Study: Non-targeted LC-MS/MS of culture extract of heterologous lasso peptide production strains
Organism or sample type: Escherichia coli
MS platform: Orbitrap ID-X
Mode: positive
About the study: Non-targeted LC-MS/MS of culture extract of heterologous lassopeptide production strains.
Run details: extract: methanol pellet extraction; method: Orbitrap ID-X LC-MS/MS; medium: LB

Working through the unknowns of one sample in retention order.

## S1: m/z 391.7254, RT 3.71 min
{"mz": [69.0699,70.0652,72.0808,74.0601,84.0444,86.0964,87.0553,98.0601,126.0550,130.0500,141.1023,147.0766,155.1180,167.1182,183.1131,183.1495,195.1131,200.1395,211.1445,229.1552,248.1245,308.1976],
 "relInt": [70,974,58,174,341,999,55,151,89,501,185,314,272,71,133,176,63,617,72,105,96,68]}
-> Small ions: 167.1182 C9H15N2O+, 155.1180 C8H15N2O+, 147.0766 C5H11N2O3+, 141.1023 C7H13N2O+, 130.0500 C5H8NO3+, 126.0550 C6H8NO2+, 98.0601 C5H8NO+, 87.0553 C3H7N2O+, 86.0964 C5H12N+, 84.0444 C4H6NO+, 74.0601 C3H8NO+, 72.0808 C4H10N+, 70.0652 C4H8N+, 69.0699 C5H9+. Commonly read as 86.0964 (leucine or isoleucine immonium), 84.0444 (glutamate or glutamine fragment), 70.0652 (proline immonium), though other structures fit. Formula: undetermined. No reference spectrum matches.

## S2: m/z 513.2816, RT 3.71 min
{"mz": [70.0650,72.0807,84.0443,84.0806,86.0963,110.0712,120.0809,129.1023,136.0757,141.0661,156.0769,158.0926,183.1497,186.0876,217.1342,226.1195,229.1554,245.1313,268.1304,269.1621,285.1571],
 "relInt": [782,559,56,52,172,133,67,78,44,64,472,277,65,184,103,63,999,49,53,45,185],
 "ann": ["C4H8N+","C4H10N+","C4H6NO+","C5H10N+","C5H12N+","C5H8N3+","C8H10N+","C6H13N2O+","C8H10NO+","C6H9N2O2+","C6H10N3O2+","C6H12N3O2+","C10H19N2O+","C7H12N3O3+","C13H17N2O+","","C11H21N2O3+","","","",""]}
-> Tentative composition C26H37N6O5+.

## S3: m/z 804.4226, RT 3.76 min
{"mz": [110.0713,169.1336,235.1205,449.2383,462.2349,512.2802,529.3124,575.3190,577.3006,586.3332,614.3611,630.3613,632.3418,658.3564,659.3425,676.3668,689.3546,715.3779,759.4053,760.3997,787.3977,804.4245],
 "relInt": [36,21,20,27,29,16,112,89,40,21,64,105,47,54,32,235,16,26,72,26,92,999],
 "ann": ["C5H8N3+","C9H17N2O+","C14H16N2Na+","","","","","","","","","","","","","","","","","","C35H56N8NaO11+ loss of NH3","precursor"]}
-> Tentatively CCC(C)C(NC(=O)C(N)CC(N)=O)C(=O)N1CCCC1C(=O)N1CCCC1C(=O)NC(CC(C)C)C(=O)NC(C(=O)NC(CCC(N)=O)C(=O)O)C(C)O or a related isomer (C35H59N9O11, [M+Na]+). Class: Polypeptides. This ion alone may not settle the call.

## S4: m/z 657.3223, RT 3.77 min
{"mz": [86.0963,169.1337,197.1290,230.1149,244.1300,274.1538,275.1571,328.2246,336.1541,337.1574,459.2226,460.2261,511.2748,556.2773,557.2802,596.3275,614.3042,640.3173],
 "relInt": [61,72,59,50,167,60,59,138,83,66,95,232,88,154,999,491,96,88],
 "ann": ["C5H12N+","C9H17N2O+","","C12H17NNaO2+","","","C10H24N2NaO5+","C19H31NNaO2+","","","","C18H35N3NaO9+","","C28H38N5O7+","C26H40N5NaO7+•","","",""]}
-> Likely formula C30H46N6O9 ([M+Na]+, ion C30H46N6NaO9+). This scan alone may not settle the call.
Candidates for C30H46N6O9 [M+Na]+, with the chance of each: CC(C)CC(NC(=O)C1CCCN1C(=O)C1CCC(=O)N1)C(=O)N1CCCC1C(=O)N1CCCC1C(=O)NC(C(=O)O)C(C)O (in silico) 10%; CCC(C)C(NC(=O)C1CCCN1C(=O)C1CCC(=O)N1)C(=O)N1CCCC1C(=O)N1CCCC1C(=O)NC(C(=O)O)C(C)O (in silico) 6%; something else 84%

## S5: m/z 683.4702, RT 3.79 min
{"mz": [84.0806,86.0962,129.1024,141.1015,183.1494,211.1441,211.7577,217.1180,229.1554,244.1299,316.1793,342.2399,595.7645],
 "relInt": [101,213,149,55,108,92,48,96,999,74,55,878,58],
 "ann": ["C5H10N+","C5H12N+","C6H13N2O+","C7H13N2O+","C10H19N2O+","C11H19N2O2+","","C9H17N2O4+","C11H21N2O3+","C10H18N3O4+","","",""]}
-> Tentative composition C34H63N6O8+.

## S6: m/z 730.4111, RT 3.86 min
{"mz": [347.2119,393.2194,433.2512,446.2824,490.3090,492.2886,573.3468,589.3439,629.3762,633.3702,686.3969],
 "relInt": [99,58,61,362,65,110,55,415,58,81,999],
 "ann": ["C23H27N2O+","","C18H38N2NaO8+","","","","","","","","C33H55N6NaO8+•"]}
-> [M+Na]+ of C34H57N7O9; probably CC(C)C(NC(=O)C(NC(=O)C1CCCN1C(=O)C(N)C(C)O)C(C)C)C(=O)NC(C(=O)N1CCCC1C(=O)N1CCCC1C(=O)O)C(C)C or a near isomer. Class: Polypeptides. This ion alone may not settle the call.

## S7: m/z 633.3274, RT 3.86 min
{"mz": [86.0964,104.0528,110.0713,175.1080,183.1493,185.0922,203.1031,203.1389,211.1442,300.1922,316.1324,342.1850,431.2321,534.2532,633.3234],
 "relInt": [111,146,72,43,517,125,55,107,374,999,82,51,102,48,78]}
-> Small ions: 110.0713 C5H8N3+, 86.0964 C5H12N+. Formula: undetermined. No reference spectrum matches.

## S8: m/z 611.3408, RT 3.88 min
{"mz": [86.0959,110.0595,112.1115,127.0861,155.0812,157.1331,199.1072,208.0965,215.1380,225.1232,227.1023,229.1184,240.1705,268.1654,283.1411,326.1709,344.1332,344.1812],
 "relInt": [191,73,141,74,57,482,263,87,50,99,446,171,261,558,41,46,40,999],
 "ann": ["C5H12N+","C6H8NO+","C7H14N+","C6H11N2O+","C7H11N2O2+","C8H17N2O+","C9H15N2O3+","C11H14NO3+","","C11H17N2O3+","C10H15N2O4+","C10H17N2O4+","C12H22N3O2+","C13H22N3O3+","","C15H24N3O5+","C15H22NO8+","C15H26N3O6+"]}
-> Likely formula C28H46N6O9 ([M+H]+, ion C28H47N6O9+).

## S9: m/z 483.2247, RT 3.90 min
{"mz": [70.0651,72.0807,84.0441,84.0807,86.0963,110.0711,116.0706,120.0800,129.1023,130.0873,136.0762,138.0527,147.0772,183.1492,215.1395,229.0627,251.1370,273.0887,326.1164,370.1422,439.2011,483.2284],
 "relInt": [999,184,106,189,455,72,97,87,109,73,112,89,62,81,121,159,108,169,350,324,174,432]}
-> Small ions: 136.0762 C8H10NO+, 129.1023 C6H13N2O+, 116.0706 C5H10NO2+, 110.0711 C5H8N3+, 86.0963 C5H12N+, 84.0807 C5H10N+, 84.0441 C4H6NO+, 72.0807 C4H10N+, 70.0651 C4H8N+. Commonly read as 86.0963 (leucine or isoleucine immonium), 84.0807 (lysine or pipecolate immonium), 70.0651 (proline immonium), though other structures fit. Ranked ion formulas (unconfirmed): C25H31N4O6+ (score 0.16, explains 88%). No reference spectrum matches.

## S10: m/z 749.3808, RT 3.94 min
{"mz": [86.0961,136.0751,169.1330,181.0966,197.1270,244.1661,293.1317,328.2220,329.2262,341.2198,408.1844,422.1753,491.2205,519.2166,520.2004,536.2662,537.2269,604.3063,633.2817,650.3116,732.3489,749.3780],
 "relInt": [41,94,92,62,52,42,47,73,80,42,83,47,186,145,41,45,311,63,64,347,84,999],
 "ann": ["C5H12N+","C8H10NO+","C9H17N2O+","C9H13N2O2+","C8H15N5O+•","","","","","","","","","","","","","","","","","precursor"]}
-> Likely formula C32H54N8O11 ([M+Na]+, ion C32H54N8NaO11+). Class: Carboxylic acids and derivatives. This ion alone may not settle the call.

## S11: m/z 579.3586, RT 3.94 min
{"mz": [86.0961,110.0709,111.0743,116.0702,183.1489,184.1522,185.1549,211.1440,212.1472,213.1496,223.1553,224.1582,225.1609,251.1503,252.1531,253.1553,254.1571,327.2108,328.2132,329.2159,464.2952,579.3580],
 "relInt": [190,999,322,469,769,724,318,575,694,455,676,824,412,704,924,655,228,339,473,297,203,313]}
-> Small ions: 116.0702 C5H10NO2+, 110.0709 C5H8N3+, 86.0961 C5H12N+. Commonly read as 110.0709 (histidine immonium), 86.0961 (leucine or isoleucine immonium), though other structures fit. Formula: undetermined. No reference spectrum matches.

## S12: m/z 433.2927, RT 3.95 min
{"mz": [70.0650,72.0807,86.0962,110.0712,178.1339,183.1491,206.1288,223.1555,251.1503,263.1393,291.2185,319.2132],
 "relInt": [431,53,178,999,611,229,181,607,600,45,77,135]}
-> Small ions: 110.0712 C5H8N3+, 86.0962 C5H12N+, 72.0807 C4H10N+, 70.0650 C4H8N+. Commonly read as 110.0712 (histidine immonium), 86.0962 (leucine or isoleucine immonium), 70.0650 (proline immonium), though other structures fit. Ranked ion formulas (unconfirmed): C22H37N6O3+ (score 0.18, explains 100%). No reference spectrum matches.

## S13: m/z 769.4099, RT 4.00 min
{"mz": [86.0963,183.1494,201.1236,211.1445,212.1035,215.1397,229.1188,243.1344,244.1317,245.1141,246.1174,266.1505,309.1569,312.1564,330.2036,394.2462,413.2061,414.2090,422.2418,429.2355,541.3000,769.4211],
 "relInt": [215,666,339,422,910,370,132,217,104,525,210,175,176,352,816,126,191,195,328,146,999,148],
 "ann": ["C5H12N+","C10H19N2O+","C9H17N2O3+","C11H19N2O2+","C9H14N3O3+","C10H19N2O3+","","","C13H16N4O+•","","","C13H20N3O3+","","","","","","","","","",""]}
-> Likely formula C34H56N8O12 ([M+H]+, ion C34H57N8O12+). This scan alone may not settle the call.

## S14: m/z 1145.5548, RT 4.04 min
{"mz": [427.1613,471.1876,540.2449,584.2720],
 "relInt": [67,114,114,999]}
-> Composition C48H86N10NaO16S2+; not identified further. This ion alone may not settle the call. Some main peaks are unassigned, so the spectrum may be mixed.

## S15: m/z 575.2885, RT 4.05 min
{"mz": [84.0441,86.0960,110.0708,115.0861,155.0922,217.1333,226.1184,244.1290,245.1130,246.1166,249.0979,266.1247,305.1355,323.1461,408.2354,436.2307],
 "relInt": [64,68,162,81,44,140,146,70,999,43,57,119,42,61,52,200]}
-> Small ions: 115.0861 C5H11N2O+, 110.0708 C5H8N3+, 86.0960 C5H12N+, 84.0441 C4H6NO+. Commonly read as 110.0708 (histidine immonium), though other structures fit. Formula: undetermined. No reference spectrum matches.

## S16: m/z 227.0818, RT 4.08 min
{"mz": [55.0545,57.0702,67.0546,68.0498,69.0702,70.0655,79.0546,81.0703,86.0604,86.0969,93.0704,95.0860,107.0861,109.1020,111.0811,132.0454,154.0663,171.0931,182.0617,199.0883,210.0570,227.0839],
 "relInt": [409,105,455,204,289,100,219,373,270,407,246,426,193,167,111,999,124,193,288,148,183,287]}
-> Tentative composition C13H11N2O2+. This spectrum alone may not be enough to confirm it.

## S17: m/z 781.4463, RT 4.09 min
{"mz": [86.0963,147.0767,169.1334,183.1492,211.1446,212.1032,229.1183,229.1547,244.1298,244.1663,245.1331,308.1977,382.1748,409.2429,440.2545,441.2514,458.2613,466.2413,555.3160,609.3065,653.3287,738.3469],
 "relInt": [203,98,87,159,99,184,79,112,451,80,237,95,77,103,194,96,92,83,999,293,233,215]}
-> Small ions: 169.1334 C9H17N2O+, 147.0767 C5H11N2O3+, 86.0963 C5H12N+. Commonly read as 86.0963 (leucine or isoleucine immonium), though other structures fit. Formula: undetermined. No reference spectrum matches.

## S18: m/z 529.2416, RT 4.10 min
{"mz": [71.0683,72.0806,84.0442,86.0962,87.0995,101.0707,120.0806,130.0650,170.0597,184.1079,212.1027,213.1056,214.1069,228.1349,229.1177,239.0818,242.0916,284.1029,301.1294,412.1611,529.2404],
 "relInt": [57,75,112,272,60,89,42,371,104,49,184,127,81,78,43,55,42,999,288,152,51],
 "ann": ["","C4H10N+","C4H6NO+","C5H12N+","","C4H9N2O+","C8H10N+","C9H8N+","C11H8NO+","C8H14N3O2+","C9H14N3O3+","","C10H16NO4+","C10H18N3O3+","C10H17N2O4+","C14H11N2O2+","C13H12N3O2+","C15H14N3O3+","","C20H22N5O5+","precursor"]}
-> Likely formula C25H32N6O7 ([M+H]+, ion C25H33N6O7+). This scan alone may not settle the call.

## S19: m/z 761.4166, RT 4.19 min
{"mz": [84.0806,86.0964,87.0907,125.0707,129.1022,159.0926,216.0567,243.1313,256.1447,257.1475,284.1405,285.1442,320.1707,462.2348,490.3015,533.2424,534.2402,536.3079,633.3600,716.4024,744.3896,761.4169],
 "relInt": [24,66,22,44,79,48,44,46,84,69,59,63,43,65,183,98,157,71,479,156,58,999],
 "ann": ["C5H10N+","C5H12N+","C4H11N2+","C6H9N2O+","C6H13N2O+","","","","C15H18N3O+","","","","","","","C21H34N8NaO7+","","","","","C34H55N7NaO10+ loss of NH3","precursor"]}
-> Likely formula C34H58N8O10 ([M+Na]+, ion C34H58N8NaO10+). This ion alone may not settle the call.

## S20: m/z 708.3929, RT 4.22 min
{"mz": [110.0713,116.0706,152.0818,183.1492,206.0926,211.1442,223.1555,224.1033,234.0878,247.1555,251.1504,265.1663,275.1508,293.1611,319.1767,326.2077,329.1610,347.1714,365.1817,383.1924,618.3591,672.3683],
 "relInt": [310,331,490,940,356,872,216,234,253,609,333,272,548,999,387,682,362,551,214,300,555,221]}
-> Small ions: 152.0818 C7H10N3O+, 116.0706 C5H10NO2+, 110.0713 C5H8N3+. Commonly read as 110.0713 (histidine immonium), though other structures fit. Ranked ion formulas (unconfirmed): C32H58N3O14+ (score 0.19, explains 100%). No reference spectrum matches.

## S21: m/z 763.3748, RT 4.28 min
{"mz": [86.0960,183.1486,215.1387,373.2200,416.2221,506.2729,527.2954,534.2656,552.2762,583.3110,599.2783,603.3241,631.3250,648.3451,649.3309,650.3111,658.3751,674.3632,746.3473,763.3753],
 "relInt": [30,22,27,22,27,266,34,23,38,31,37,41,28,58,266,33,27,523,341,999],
 "ann": ["C5H12N+","C10H19N2O+","C10H19N2O3+","","","","","","","C30H40N8NaO3+","C27H40N6NaO8+","","C34H43N6O6+","","","","","","C36H49N7NaO9+ loss of NH3","precursor"]}
-> Likely formula C36H52N8O9 ([M+Na]+, ion C36H52N8NaO9+).
Candidates for C36H52N8O9 [M+Na]+, with the chance of each: CCC(C)C(NC(=O)C1CCCN1C(=O)CNC(=O)C1CCCN1C(=O)C(N)Cc1ccccc1)C(=O)N1CCCC1C(=O)NC(CC(N)=O)C(=O)O 30%; something else 70%

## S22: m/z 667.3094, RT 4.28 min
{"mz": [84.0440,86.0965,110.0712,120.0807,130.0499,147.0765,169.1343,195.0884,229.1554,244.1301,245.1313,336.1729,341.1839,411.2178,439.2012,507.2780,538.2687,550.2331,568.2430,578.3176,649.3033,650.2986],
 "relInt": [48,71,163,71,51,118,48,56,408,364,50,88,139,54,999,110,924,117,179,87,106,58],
 "ann": ["C4H6NO+","C5H12N+","C5H8N3+","C8H10N+","C5H8NO3+","C5H11N2O3+","C9H17N2O+","","","","","","","","","","","C25H36N5O7S+","","","",""]}
-> Likely formula C28H48N6O9S ([M+Na]+, ion C28H48N6NaO9S+). Class: Polypeptides. This ion alone may not settle the call.
